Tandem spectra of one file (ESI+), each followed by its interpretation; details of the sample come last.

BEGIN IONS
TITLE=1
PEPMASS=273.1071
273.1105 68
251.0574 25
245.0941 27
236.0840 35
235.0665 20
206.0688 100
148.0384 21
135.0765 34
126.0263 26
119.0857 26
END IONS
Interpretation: Fragments with one fitting formula: 119.0857 C9H11+. Elutes at 436 s.

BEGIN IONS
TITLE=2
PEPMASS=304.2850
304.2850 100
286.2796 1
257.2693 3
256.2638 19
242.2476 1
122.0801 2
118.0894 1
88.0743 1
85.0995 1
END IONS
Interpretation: Ion formula C17H38NO3+; adduct and structure open. A better scan would help confirm this. Elutes at 428 s.
Peak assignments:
  256.2638 = C16H34NO+ (loss of CH4O2)
  304.2850 = precursor

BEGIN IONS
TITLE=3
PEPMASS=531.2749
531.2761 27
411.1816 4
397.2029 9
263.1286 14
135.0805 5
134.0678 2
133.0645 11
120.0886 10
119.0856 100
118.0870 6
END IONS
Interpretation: Fragments with one fitting formula: 119.0856 C9H11+, 118.0870 C5H12NO2+. Elutes at 438 s.

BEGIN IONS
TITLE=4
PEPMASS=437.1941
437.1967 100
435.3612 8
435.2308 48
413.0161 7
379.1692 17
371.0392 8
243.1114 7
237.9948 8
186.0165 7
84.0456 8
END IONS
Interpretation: Best ion formula, uncertain: C24H30NaO6+. Another ion of the same compound would help confirm this. Elutes at 411 s.

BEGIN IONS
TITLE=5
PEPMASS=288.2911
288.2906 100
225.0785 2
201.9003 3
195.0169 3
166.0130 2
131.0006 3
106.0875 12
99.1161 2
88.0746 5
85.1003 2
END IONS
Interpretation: Ion formula C17H38NO2+; adduct and structure open. A better scan would help confirm this. Elutes at 398 s.

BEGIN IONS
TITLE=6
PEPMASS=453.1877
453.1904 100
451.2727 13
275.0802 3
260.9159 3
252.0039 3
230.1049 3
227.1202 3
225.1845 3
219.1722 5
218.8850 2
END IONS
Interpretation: Best ion formula, uncertain: C24H30NaO7+. Another ion of the same compound would help confirm this. Elutes at 430 s.

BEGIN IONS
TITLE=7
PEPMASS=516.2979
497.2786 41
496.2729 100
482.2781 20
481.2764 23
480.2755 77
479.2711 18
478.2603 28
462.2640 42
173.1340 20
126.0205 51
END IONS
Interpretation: Best ion formula, uncertain: C26H46NO7S+. A better scan would help confirm this. Elutes at 315 s.

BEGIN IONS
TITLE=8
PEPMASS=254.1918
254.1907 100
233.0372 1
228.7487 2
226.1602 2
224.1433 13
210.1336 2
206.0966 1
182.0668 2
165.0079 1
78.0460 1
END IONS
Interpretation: Best ion formula, uncertain: C18H24N+. A better scan would help confirm this. Elutes at 320 s.
Peak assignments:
  78.0460 = C6H6+•
  224.1433 = C16H18N+ (loss of C2H6)
  226.1602 = C16H20N+ (loss of C2H4)
  254.1907 = precursor

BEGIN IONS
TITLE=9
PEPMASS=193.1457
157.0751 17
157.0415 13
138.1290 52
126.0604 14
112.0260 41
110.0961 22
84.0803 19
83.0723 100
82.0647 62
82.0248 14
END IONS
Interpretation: Fragments with one fitting formula: 110.0961 C7H12N+, 84.0803 C5H10N+, 82.0647 C5H8N+. Elutes at 392 s.

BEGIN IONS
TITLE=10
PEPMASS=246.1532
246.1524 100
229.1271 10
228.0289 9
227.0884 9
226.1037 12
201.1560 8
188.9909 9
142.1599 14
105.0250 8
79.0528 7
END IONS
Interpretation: Best ion formula, uncertain: C12H24NO2S+. A better scan would help confirm this. Elutes at 350 s.

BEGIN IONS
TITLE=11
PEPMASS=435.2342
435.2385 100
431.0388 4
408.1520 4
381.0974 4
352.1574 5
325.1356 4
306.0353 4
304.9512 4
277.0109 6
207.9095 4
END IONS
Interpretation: Best ion formula, uncertain: C22H36NaO7+. Another ion of the same compound would help confirm this. Elutes at 396 s.

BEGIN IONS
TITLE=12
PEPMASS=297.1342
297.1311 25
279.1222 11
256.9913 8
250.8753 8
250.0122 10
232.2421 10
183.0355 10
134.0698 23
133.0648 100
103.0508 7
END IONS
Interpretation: Fragments with one fitting formula: 103.0508 C3H7N2O2+. Ranked ion formulas (unconfirmed): C15H21O6+, score 0.23. Elutes at 418 s.

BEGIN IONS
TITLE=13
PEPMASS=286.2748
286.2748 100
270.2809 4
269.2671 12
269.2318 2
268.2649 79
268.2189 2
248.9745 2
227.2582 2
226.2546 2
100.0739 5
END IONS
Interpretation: Likely formula C17H35NO2 ([M+H]+, ion C17H36NO2+). A better scan would help confirm this. Elutes at 431 s.
Peak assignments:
  268.2649 = C17H34NO+ (loss of H2O)
  286.2748 = precursor

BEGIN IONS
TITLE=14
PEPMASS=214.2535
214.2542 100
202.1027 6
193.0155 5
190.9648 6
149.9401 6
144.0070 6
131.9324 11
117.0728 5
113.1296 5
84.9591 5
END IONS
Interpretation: Best ion formula, uncertain: C14H32N+. A better scan would help confirm this. Elutes at 453 s.

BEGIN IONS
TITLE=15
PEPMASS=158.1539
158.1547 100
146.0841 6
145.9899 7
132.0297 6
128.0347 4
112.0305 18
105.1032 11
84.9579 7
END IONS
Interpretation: Best ion formula, uncertain: C9H20NO+. A better scan would help confirm this. Elutes at 364 s.

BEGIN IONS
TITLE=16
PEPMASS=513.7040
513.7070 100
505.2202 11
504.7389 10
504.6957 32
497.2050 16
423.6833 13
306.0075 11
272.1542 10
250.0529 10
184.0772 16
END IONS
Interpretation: No confident match or formula. Elutes at 448 s.

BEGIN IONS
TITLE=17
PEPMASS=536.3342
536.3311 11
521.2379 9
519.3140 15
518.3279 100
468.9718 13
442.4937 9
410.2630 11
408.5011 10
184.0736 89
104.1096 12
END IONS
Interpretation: Best ion formula, uncertain: C26H51NO8P+. Elutes at 402 s.

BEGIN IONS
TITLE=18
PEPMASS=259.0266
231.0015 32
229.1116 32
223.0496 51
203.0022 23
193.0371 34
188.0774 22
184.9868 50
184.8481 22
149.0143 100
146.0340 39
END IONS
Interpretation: Reads as metal adduct ion. A better scan would help confirm this. Elutes at 426 s.

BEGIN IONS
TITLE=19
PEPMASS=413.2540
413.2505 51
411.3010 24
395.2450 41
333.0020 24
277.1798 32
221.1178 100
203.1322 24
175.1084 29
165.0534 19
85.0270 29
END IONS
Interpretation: Precursor loses H2O to 395.2450. Elutes at 395 s.

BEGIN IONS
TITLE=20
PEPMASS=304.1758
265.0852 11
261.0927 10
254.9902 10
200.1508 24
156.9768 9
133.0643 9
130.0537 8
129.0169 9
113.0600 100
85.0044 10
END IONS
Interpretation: [M+NH4]+ of C14H22O6; best candidate, uncertain: C=C(C)C(=O)OCCOCCOCCOC(=O)C(=C)C. A better scan would help confirm this. Elutes at 385 s.
Peak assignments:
  113.0600 = C6H9O2+ (loss of C8H17NO4)
  133.0643 = C9H9O+ (loss of C5H17NO5)
Candidates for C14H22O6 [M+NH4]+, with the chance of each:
  C=C(C)C(=O)OCCOCCOCCOC(=O)C(=C)C (0.51)
  none of these (0.49)

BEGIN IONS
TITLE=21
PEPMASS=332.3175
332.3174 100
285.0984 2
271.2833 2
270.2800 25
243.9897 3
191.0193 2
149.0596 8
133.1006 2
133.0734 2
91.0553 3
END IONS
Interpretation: Best ion formula, uncertain: C19H42NO3+. A better scan would help confirm this. Elutes at 426 s.
Peak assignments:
  91.0553 = C7H7+
  133.1006 = C10H13+ (loss of C9H29NO3)
  270.2800 = C17H36NO+ (loss of C2H6O2)
  332.3174 = precursor

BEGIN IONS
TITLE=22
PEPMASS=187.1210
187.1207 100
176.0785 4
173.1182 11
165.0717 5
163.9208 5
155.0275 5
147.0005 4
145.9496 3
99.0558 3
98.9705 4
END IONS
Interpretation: Best ion formula, uncertain: C10H16N2Na+. Another ion of the same compound would help confirm this. Elutes at 354 s.

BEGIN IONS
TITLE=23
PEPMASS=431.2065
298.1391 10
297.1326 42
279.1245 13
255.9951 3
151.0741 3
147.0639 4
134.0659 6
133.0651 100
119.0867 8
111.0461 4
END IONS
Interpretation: Best ion formula, uncertain: C24H31O7+. A better scan would help confirm this. Elutes at 430 s.
Peak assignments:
  119.0867 = C9H11+
  133.0651 = C9H9O+
  279.1245 = C15H19O5+ (loss of C9H12O2)
  297.1326 = C15H21O6+ (loss of C9H10O)

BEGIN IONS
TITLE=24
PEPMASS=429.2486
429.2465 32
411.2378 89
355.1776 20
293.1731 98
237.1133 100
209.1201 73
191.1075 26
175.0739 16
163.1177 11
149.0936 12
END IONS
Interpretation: Best ion formula, uncertain: C22H37O8+. Elutes at 378 s.
Peak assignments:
  191.1075 = C12H15O2+
  237.1133 = C13H17O4+ (loss of C9H20O4)
  355.1776 = C18H27O7+ (loss of C4H10O)
  411.2378 = C22H35O7+ (loss of H2O)
  429.2465 = precursor

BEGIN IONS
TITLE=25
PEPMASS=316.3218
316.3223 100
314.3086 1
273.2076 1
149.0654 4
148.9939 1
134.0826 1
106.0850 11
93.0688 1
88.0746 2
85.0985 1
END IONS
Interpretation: Best ion formula, uncertain: C19H42NO2+. Elutes at 450 s.

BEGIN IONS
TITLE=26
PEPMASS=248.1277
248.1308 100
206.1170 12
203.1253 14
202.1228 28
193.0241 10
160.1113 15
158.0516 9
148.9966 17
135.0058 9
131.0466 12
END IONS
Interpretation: Precursor loses C2H2O to 206.1170, CH2O2 to 202.1228. Elutes at 321 s.

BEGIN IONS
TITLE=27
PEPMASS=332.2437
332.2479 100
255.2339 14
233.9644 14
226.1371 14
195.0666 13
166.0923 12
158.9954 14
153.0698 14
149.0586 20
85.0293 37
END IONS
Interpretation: Fragments with one fitting formula: 85.0293 C4H5O2+. Elutes at 315 s.

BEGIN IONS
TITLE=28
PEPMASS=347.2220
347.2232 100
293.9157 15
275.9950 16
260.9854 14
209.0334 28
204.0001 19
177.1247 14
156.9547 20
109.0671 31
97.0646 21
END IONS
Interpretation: Best ion formula, uncertain: C21H31O4+. Much of the strong signal is not assigned to this ion. Elutes at 371 s.

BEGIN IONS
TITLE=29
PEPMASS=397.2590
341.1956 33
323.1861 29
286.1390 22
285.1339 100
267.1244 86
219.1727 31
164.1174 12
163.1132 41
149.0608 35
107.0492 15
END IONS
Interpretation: [M+H]+ of C22H36O6; a weak lead is CC(C)(C)c1cc(CCC(=O)OCC(CO)(CO)CO)cc(C(C)(C)C)c1O or something close to it. Elutes at 424 s.
Peak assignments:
  107.0492 = C7H7O+
  149.0608 = C9H9O2+
  267.1244 = C14H19O5+ (loss of C8H18O)
  285.1339 = C14H21O6+ (loss of C8H16)
  323.1861 = C18H27O5+ (loss of C4H10O)
  341.1956 = C18H29O6+ (loss of C4H8)
Candidates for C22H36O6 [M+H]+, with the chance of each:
  CC(C)(C)c1cc(CCC(=O)OCC(CO)(CO)CO)cc(C(C)(C)C)c1O (0.48)
  none of these (0.52)

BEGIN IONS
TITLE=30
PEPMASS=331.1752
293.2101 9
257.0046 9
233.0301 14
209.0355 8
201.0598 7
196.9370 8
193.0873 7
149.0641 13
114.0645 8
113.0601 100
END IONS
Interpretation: Fragments with one fitting formula: 113.0601 C6H9O2+. Elutes at 387 s.

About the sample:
Organism or sample type: Mus musculus
MS platform: Bruker impact HD (Q-TOF)
Preparation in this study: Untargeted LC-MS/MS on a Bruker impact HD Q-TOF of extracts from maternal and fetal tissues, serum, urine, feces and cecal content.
Time: embryonic day 17.5
Material: fetal liver
Study: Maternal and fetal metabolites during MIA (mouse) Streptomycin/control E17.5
